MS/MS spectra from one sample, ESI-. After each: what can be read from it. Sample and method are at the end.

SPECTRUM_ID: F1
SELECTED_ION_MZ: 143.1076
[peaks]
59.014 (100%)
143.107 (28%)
C8H15O2-; most likely C8H16O2 as [M-H]-. No structure assigned. RT = 0.8 min Collision energy 35.
Annotated peaks: 143.107: C8H15O2- precursor; 59.014: C2H3O2- loss of C6H12
Chance of each structure for C8H16O2 [M-H]-: Hexyl acetate, CCCCCCOC(C)=O 0.09; octanoate, CCCCCCCC(=O)O 0.09; not listed 0.82

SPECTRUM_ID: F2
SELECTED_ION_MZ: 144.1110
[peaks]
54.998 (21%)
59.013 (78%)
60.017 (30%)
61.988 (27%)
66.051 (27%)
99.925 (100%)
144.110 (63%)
Ion formula probably C8H15O2-. The selected precursor is its M+1 isotope peak. RT = 0.8 min Collision energy 35.

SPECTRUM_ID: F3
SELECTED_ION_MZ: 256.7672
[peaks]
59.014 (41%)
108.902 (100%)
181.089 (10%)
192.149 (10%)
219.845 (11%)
Likely inorganic or metal-containing ion. This scan alone may not settle the call. RT = 0.8 min Collision energy 35.

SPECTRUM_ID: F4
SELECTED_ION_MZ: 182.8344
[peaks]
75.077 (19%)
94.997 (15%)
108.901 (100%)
Likely inorganic or metal-containing ion. This scan alone may not settle the call. RT = 0.8 min Collision energy 35.

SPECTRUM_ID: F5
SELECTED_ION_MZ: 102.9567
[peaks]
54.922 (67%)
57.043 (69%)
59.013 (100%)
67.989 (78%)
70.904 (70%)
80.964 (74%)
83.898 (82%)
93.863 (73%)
Likely inorganic or metal-containing ion. RT = 0.8 min Collision energy 35.

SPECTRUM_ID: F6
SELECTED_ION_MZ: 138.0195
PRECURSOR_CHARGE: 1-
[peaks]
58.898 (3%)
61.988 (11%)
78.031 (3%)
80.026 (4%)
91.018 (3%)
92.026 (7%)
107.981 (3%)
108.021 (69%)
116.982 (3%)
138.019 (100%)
The ion is C6H4NO3-. RT = 0.8 min Collision energy 35.

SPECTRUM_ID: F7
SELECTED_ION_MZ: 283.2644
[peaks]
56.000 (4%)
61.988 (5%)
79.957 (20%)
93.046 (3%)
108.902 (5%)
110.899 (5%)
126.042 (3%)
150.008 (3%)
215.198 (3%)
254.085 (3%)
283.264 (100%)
Ion formula probably C18H35O2-. RT = 0.8 min Collision energy 35.

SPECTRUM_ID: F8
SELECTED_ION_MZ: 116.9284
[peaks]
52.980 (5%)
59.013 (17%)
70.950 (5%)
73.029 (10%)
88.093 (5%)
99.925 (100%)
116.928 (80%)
Formula: undetermined. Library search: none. RT = 0.8 min Collision energy 35.

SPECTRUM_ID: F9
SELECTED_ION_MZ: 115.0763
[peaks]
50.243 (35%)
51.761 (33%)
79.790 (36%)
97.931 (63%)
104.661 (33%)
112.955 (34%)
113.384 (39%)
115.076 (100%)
Ion formula probably C6H11O2-. This scan alone may not settle the call. Much of the strong signal is not assigned to this ion. RT = 0.8 min Collision energy 35.

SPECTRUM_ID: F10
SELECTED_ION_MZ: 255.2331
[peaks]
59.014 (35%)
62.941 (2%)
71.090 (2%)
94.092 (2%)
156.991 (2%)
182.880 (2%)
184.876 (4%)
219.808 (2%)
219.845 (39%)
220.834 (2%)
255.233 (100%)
C16H31O2-; most likely C16H32O2 as [M-H]-. No structure assigned. RT = 0.9 min Collision energy 35.

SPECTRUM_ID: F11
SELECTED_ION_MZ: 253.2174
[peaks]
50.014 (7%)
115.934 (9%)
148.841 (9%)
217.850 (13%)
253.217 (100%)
Ion formula probably C16H29O2-. RT = 0.9 min Collision energy 35.

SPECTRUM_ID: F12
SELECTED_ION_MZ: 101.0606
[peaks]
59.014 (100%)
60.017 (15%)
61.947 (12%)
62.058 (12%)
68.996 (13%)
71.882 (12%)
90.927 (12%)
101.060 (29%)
C5H9O2-; most likely C5H10O2 as [M-H]-. No structure assigned. This scan alone may not settle the call. RT = 0.9 min Collision energy 35.
Annotated peaks: 101.060: C5H9O2- precursor; 59.014: C2H3O2- loss of C3H6

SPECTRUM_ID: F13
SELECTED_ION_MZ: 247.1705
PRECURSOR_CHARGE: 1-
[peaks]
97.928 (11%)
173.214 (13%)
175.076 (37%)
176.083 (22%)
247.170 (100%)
C16H23O2-; most likely C16H24O2 as [M-H]-. No structure assigned. RT = 0.9 min Collision energy 35.
Annotated peaks: 247.170: C16H23O2- precursor; 176.083: C11H12O2-•; 175.076: C11H11O2- loss of C5H12
Chance of each structure for C16H24O2 [M-H]-: 2,5-bis(2-methylbutan-2-yl)cyclohexa-2,5-diene-1,4-dione, CCC(C)(C)C1=CC(=O)C(C(C)(C)CC)=CC1=O 0.18; Cc1cc(C(C)(C)CC(C)(C)C)cc(C=O)c1O 0.06; not listed 0.76

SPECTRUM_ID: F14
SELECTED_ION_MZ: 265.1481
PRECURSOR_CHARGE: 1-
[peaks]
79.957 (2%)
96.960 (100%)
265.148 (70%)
[M-H]- of C12H26O4S; probably Dodecyl sulfate, CCCCCCCCCCCCOS(=O)(=O)O or a near isomer. Class: Organic sulfuric acids and derivatives. RT = 0.9 min Collision energy 35.
Annotated peaks: 265.148: C12H25O4S- precursor; 96.960: HO4S- loss of C12H24
Chance of each structure for C12H26O4S [M-H]-: Dodecyl sulfate, CCCCCCCCCCCCOS(=O)(=O)O 0.71; not listed 0.29

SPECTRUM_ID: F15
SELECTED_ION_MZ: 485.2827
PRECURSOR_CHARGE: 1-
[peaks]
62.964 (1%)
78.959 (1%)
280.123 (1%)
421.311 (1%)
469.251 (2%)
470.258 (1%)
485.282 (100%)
Ion formula probably C29H42O4P-. This scan alone may not settle the call. RT = 0.9 min Collision energy 35.
Annotated peaks: 485.282: C29H42O4P- precursor; 470.258: C28H39O4P-•; 469.251: C28H38O4P- loss of CH4; 280.123: C15H21O3P-•; 78.959: O3P-
Chance of each structure for C29H43O4P [M-H]-: CC(C)(C)c1cc2c(c(C(C)(C)C)c1)OP(=O)(O)Oc1c(cc(C(C)(C)C)cc1C(C)(C)C)C2 0.33; not listed 0.67

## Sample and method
Organism: Vibrio cholerae
Mass spectrometer: Thermo Fusion Orbitrap
Study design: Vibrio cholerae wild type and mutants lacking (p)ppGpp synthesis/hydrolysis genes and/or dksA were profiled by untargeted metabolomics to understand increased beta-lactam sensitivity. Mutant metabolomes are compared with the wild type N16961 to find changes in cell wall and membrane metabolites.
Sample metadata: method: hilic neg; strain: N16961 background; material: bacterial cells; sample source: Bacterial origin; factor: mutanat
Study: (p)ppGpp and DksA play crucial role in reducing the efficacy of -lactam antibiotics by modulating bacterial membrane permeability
